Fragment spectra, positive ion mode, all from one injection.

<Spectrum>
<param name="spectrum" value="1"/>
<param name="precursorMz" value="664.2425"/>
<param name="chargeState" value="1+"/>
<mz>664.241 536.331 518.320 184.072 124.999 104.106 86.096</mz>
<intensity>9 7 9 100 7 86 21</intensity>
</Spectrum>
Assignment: By mass alone: 104.106 C5H14NO+, 86.096 C5H12N+. Often a marker: 104.106 (choline); isomers are possible. Eluted at 9.3 min.

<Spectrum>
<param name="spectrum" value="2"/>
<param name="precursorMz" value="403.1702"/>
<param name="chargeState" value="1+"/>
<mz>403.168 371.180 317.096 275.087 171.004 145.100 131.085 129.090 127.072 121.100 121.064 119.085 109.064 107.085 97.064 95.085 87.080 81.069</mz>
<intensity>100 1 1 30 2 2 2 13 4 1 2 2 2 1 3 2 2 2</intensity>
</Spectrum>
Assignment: By mass alone: 131.085 C10H11+, 129.090 C7H13O2+, 121.064 C8H9O+, 119.085 C9H11+, 109.064 C7H9O+, 97.064 C6H9O+, 95.085 C7H11+, 87.080 C5H11O+, 81.069 C6H9+. Tentative formulas, best first: C20H28NaO7+ 0.24. Eluted at 9.4 min.

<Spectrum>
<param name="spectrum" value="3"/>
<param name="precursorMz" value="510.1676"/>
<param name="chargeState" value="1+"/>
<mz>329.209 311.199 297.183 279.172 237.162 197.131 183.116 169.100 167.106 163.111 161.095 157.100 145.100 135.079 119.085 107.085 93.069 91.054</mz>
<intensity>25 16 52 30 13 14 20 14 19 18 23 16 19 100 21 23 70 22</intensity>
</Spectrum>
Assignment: By mass alone: 169.100 C13H13+, 167.106 C10H15O2+, 163.111 C11H15O+, 157.100 C12H13+, 145.100 C11H13+, 135.079 C9H11O+, 119.085 C9H11+, 107.085 C8H11+, 93.069 C7H9+, 91.054 C7H7+. Often a marker: 91.054 (benzyl or tropylium); isomers are possible. Eluted at 9.4 min.

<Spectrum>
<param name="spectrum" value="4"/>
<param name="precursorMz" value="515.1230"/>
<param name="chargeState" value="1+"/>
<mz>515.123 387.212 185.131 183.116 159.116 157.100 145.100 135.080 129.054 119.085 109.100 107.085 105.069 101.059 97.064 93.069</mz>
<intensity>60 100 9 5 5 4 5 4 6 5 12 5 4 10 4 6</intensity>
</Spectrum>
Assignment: By mass alone: 159.116 C12H15+, 129.054 C6H9O3+, 109.100 C8H13+, 101.059 C5H9O2+, 93.069 C7H9+. Eluted at 9.4 min.

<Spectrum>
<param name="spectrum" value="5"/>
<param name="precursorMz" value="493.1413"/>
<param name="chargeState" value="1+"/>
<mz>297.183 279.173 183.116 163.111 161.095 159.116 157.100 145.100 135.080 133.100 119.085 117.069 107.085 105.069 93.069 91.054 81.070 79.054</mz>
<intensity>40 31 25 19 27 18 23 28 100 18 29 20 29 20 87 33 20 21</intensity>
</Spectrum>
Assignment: By mass alone: 163.111 C11H15O+, 159.116 C12H15+, 157.100 C12H13+, 145.100 C11H13+, 135.080 C9H11O+, 133.100 C10H13+, 119.085 C9H11+, 117.069 C9H9+, 107.085 C8H11+, 105.069 C8H9+, 93.069 C7H9+, 91.054 C7H7+, 81.070 C6H9+, 79.054 C6H7+. Often a marker: 91.054 (benzyl or tropylium); isomers are possible. Tentative formulas, best first: C22H25N2O11+ 0.18; C28H27Cl2N2O2+ 0.11. Eluted at 9.4 min.

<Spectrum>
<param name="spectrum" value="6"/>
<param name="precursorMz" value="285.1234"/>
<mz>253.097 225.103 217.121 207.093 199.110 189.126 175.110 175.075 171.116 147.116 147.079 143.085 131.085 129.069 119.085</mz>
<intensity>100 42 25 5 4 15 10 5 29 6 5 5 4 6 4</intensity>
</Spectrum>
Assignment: Tentative composition C15H22ClO3+. Estimated probability 0.64. Eluted at 9.5 min.
Peaks: 119.085 = C9H11+ (C6H11ClO3 lost); 129.069 = C10H9+ (C5H13ClO3 lost); 131.085 = C10H11+ (C5H11ClO3 lost); 143.085 = C11H11+ (C4H11ClO3 lost); 147.079 = C10H11O+ (C5H11ClO2 lost); 147.116 = C11H15+ (C4H7ClO3 lost); 171.116 = C13H15+ (C2H7ClO3 lost); 175.110 = C12H15O+ (C3H7ClO2 lost); 189.126 = C13H17O+ (C2H5ClO2 lost); 199.110 = C14H15O+ (CH7ClO2 lost); 207.093 = C13H16Cl+ (C2H6O3 lost); 217.121 = C14H17O2+ (CH5ClO lost); 225.103 = C13H18ClO+ (C2H4O2 lost); 253.097 = C14H18ClO2+ (CH4O lost)

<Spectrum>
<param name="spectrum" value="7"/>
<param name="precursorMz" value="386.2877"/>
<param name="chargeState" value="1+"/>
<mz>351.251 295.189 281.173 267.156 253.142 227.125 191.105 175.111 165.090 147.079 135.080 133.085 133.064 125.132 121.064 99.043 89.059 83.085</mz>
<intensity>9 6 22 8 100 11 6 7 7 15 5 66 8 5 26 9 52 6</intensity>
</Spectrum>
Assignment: Likely formula C21H36O5 ([M+NH4]+, ion C21H40NO5+). Estimated probability 0.98. Eluted at 9.5 min.
Peaks: 83.085 = C6H11+; 99.043 = C5H7O2+; 121.064 = C8H9O+; 125.132 = C9H17+; 133.064 = C9H9O+; 135.080 = C9H11O+; 147.079 = C10H11O+; 165.090 = C10H13O2+; 175.111 = C12H15O+; 191.105 = C12H15O2+ (C9H25NO3 lost); 227.125 = C12H19O4+ (C9H21NO lost); 351.251 = C21H35O4+ (H2O + NH3 lost)

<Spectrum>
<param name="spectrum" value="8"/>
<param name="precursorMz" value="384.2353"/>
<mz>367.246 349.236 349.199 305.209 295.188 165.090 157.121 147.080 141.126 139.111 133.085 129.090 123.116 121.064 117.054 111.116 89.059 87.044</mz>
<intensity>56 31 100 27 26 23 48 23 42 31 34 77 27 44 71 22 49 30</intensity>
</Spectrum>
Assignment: Neutral losses: H2O + NH3 to 349.199. Tentative formulas, best first: C20H34NO6+ 0.70. If C20H34NO6+: assigned ions: 349.199 C20H29O5+, 305.209 C19H29O3+, 295.188 C17H27O4+, 165.090 C10H13O2+, 157.121 C9H17O2+, 147.080 C10H11O+, 141.126 C9H17O+, 139.111 C9H15O+, 133.085 C6H13O3+, 129.090 C7H13O2+, 123.116 C9H15+, 121.064 C8H9O+, 117.054 C5H9O3+, 111.116 C8H15+, 89.059 C4H9O2+, 87.044 C4H7O2+. Eluted at 9.5 min.

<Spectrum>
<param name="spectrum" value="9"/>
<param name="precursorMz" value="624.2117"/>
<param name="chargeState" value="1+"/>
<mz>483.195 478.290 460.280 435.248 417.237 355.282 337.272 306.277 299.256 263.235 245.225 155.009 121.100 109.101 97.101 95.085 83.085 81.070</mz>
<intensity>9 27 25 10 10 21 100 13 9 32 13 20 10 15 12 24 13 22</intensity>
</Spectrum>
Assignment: By mass alone: 121.100 C9H13+, 109.101 C8H13+, 97.101 C7H13+, 95.085 C7H11+, 83.085 C6H11+, 81.070 C6H9+. Eluted at 9.5 min.

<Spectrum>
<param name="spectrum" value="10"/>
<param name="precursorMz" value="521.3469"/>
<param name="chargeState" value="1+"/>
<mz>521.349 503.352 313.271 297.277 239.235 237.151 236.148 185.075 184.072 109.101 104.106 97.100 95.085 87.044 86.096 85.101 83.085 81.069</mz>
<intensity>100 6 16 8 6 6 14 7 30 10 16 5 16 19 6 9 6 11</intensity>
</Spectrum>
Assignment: By mass alone: 109.101 C8H13+, 104.106 C5H14NO+, 97.100 C7H13+, 95.085 C7H11+, 87.044 C4H7O2+, 86.096 C5H12N+, 85.101 C6H13+, 83.085 C6H11+, 81.069 C6H9+. Often a marker: 104.106 (choline); isomers are possible. Eluted at 9.8 min.

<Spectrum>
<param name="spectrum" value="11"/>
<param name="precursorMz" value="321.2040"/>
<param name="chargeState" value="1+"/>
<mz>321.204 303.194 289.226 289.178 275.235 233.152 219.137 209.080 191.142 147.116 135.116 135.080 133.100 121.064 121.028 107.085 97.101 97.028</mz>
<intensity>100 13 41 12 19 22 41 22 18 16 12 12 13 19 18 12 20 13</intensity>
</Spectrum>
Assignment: Ion formula C19H29O4+; adduct and structure open. Estimated probability 0.99. Eluted at 9.8 min.
Peaks: 97.028 = C5H5O2+; 97.101 = C7H13+; 107.085 = C8H11+; 121.028 = C7H5O2+; 121.064 = C8H9O+; 133.100 = C10H13+ (C9H16O4 lost); 135.080 = C9H11O+ (C10H18O3 lost); 135.116 = C10H15+ (C9H14O4 lost); 147.116 = C11H15+ (C8H14O4 lost); 191.142 = C13H19O+ (C6H10O3 lost); 209.080 = C11H13O4+ (C8H16 lost); 219.137 = C14H19O2+ (C5H10O2 lost); 233.152 = C15H21O2+ (C4H8O2 lost); 289.178 = C18H25O3+ (CH4O lost); 303.194 = C19H27O3+ (H2O lost); 321.204 = precursor

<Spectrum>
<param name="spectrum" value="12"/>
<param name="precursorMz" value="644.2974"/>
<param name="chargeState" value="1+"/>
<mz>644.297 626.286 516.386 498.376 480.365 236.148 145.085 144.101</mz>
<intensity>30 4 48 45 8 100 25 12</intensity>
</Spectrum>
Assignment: By mass alone: 145.085 C7H13O3+, 144.101 C7H14NO2+. Eluted at 9.8 min.

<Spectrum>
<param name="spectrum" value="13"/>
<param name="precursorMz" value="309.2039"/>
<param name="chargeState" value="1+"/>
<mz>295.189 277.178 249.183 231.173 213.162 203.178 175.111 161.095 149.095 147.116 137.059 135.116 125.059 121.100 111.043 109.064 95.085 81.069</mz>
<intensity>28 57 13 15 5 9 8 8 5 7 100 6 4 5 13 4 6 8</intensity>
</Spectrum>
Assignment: Likely formula C18H28O4 ([M+H]+, ion C18H29O4+). Estimated probability 0.80. Eluted at 9.9 min.
Peaks: 81.069 = C6H9+; 95.085 = C7H11+; 109.064 = C7H9O+; 111.043 = C6H7O2+ (C12H22O2 lost); 121.100 = C9H13+ (C9H16O4 lost); 125.059 = C7H9O2+ (C11H20O2 lost); 135.116 = C10H15+ (C8H14O4 lost); 137.059 = C8H9O2+ (C10H20O2 lost); 147.116 = C11H15+ (C7H14O4 lost); 149.095 = C10H13O+ (C8H16O3 lost); 161.095 = C11H13O+ (C7H16O3 lost); 175.111 = C12H15O+ (C6H14O3 lost); 203.178 = C15H23+ (C3H6O4 lost); 213.162 = C16H21+ (C2H8O4 lost); 231.173 = C16H23O+ (C2H6O3 lost); 249.183 = C16H25O2+ (C2H4O2 lost); 277.178 = C17H25O3+ (CH4O lost); 295.189 = C17H27O4+ (CH2 lost)

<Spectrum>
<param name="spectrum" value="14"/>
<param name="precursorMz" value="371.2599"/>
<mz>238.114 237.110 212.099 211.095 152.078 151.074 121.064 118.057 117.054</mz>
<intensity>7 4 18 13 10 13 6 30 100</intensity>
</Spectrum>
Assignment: Tentative composition C20H36NO5+. The selected precursor is its M+1 isotope peak. Estimated probability 0.65. Eluted at 9.9 min.

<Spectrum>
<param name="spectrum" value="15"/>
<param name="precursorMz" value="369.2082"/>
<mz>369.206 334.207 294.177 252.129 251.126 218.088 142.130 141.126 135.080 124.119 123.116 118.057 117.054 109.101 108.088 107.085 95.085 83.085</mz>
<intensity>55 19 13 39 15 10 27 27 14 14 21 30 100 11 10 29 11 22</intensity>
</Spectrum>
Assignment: Tentative composition C19H30NO6+. The selected precursor is its M+1 isotope peak. Estimated probability 0.72. Eluted at 10.0 min.

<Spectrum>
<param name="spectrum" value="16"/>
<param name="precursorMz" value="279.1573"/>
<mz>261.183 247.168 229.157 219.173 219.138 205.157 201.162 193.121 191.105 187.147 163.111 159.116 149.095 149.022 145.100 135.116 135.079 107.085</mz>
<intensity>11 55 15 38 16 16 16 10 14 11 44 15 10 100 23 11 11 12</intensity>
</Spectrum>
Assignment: Likely formula C16H22O4 ([M+H]+, ion C16H23O4+). Estimated probability 0.77. Eluted at 10.0 min.
Peaks: 107.085 = C8H11+ (C8H12O4 lost); 135.079 = C9H11O+ (C7H12O3 lost); 135.116 = C10H15+ (C6H8O4 lost); 145.100 = C11H13+ (C5H10O4 lost); 149.022 = C8H5O3+ (C8H18O lost); 149.095 = C10H13O+ (C6H10O3 lost); 159.116 = C12H15+ (C4H8O4 lost); 163.111 = C11H15O+ (C5H8O3 lost); 187.147 = C14H19+ (C2H4O4 lost); 191.105 = C12H15O2+ (C4H8O2 lost); 193.121 = C12H17O2+ (C4H6O2 lost); 201.162 = C15H21+ (CH2O4 lost); 205.157 = C14H21O+ (C2H2O3 lost)

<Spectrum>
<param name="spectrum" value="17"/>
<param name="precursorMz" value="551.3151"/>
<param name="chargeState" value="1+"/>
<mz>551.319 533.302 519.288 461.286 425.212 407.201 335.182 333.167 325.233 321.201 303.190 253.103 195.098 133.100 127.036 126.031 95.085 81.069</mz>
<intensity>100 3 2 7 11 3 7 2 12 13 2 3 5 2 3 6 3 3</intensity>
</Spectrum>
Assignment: By mass alone: 133.100 C10H13+, 95.085 C7H11+, 81.069 C6H9+. Eluted at 10.1 min.

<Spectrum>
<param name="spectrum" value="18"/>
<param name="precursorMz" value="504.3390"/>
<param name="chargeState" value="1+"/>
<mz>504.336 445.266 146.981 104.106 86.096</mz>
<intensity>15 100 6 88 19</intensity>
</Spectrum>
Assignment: Tentatively the lipid LPC O-16:0 (C24H52NO6P, [M+Na]+). Estimated probability 0.64. Eluted at 10.1 min.
Peaks: 86.096 = C5H12N+; 104.106 = C5H14NO+; 146.981 = C2H5NaO4P+; 445.266 = C21H43NaO6P+ (C3H9N lost); 504.336 = precursor

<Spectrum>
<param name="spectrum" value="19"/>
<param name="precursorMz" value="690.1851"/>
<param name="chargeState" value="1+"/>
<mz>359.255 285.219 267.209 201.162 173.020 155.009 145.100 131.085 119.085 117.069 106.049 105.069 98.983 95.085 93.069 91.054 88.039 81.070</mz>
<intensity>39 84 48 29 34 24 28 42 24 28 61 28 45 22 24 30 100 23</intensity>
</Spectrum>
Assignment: By mass alone: 145.100 C11H13+, 131.085 C10H11+, 119.085 C9H11+, 117.069 C9H9+, 106.049 C3H8NO3+, 105.069 C8H9+, 95.085 C7H11+, 93.069 C7H9+, 91.054 C7H7+, 88.039 C3H6NO2+, 81.070 C6H9+. Often a marker: 91.054 (benzyl or tropylium); isomers are possible. Tentative formulas, best first: C23H41NNaO19S+ 0.24. Eluted at 10.2 min.

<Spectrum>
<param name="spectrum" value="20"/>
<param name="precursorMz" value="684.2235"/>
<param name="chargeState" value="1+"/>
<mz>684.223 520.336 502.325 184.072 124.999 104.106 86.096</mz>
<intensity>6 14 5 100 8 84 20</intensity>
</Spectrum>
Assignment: By mass alone: 104.106 C5H14NO+, 86.096 C5H12N+. Often a marker: 104.106 (choline); isomers are possible. Eluted at 10.3 min.

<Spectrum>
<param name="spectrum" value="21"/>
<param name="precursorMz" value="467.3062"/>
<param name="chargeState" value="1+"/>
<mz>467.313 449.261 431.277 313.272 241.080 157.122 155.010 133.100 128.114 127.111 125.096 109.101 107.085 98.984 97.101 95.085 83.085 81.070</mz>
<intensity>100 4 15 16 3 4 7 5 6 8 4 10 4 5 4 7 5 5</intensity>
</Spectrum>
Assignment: By mass alone: 157.122 C9H17O2+, 133.100 C10H13+, 127.111 C8H15O+, 109.101 C8H13+, 107.085 C8H11+, 97.101 C7H13+, 95.085 C7H11+, 83.085 C6H11+, 81.070 C6H9+. Eluted at 10.4 min.

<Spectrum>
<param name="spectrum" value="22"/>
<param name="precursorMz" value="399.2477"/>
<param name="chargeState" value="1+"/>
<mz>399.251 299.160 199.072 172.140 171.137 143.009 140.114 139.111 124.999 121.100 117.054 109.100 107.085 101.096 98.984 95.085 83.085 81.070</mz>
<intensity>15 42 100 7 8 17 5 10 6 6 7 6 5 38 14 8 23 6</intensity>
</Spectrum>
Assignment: [M+H]+ of C18H39O7P, probably Tri(butoxyethyl)phosphate, CCCCOCCOP(=O)(OCCOCCCC)OCCOCCCC. Class: Organic phosphoric acids and derivatives. Estimated probability 0.89. Eluted at 10.4 min.
Peaks: 81.070 = C6H9+; 83.085 = C6H11+; 95.085 = C7H11+; 98.984 = H4O4P+; 101.096 = C6H13O+; 107.085 = C8H11+; 109.100 = C8H13+; 117.054 = C5H9O3+; 121.100 = C9H13+; 124.999 = C2H6O4P+; 139.111 = C9H15O+; 143.009 = C2H8O5P+; 171.137 = C10H19O2+; 199.072 = C6H16O5P+; 299.160 = C12H28O6P+ (C6H12O lost); 399.251 = precursor
Candidates for C18H39O7P [M+H]+, with the chance of each: 0.89 Tri(butoxyethyl)phosphate, CCCCOCCOP(=O)(OCCOCCCC)OCCOCCCC; 0.11 other

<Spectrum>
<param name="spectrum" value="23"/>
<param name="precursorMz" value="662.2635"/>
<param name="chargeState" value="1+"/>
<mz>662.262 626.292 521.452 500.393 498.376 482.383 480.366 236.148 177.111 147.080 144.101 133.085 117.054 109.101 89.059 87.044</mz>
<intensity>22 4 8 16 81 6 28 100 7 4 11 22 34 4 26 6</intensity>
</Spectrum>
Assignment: By mass alone: 144.101 C7H14NO2+, 133.085 C6H13O3+, 117.054 C5H9O3+, 89.059 C4H9O2+, 87.044 C4H7O2+. Often a marker: 133.085 (polyethylene glycol unit), 89.059 (polyethylene glycol unit); isomers are possible. Eluted at 10.5 min.

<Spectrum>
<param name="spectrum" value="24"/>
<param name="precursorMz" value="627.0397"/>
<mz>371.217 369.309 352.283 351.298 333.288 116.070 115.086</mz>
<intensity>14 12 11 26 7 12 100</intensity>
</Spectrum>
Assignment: By mass alone: 116.070 C5H10NO2+, 115.086 C5H11N2O+. Eluted at 10.5 min.

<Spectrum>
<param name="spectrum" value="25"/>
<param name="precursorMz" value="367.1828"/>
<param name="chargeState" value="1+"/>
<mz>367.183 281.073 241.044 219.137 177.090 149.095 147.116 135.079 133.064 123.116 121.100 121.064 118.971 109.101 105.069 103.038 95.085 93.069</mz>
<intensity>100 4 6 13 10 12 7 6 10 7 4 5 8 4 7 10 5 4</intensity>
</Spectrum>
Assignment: By mass alone: 149.095 C10H13O+, 147.116 C11H15+, 135.079 C9H11O+, 123.116 C9H15+, 121.100 C9H13+, 121.064 C8H9O+, 109.101 C8H13+, 105.069 C8H9+, 103.038 C4H7O3+, 95.085 C7H11+, 93.069 C7H9+. Eluted at 10.6 min.

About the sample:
Source given for the study: environmental samples
Instrument: Q Exactive
Bloom: 3
Material: seawater dissolved organic matter
Extract: PPL solid-phase extraction
Setting: BEAST 2018 mesocosm experiment
Data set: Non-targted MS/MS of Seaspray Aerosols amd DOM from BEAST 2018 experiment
Tags: DOM, Seaspray, Aerosol
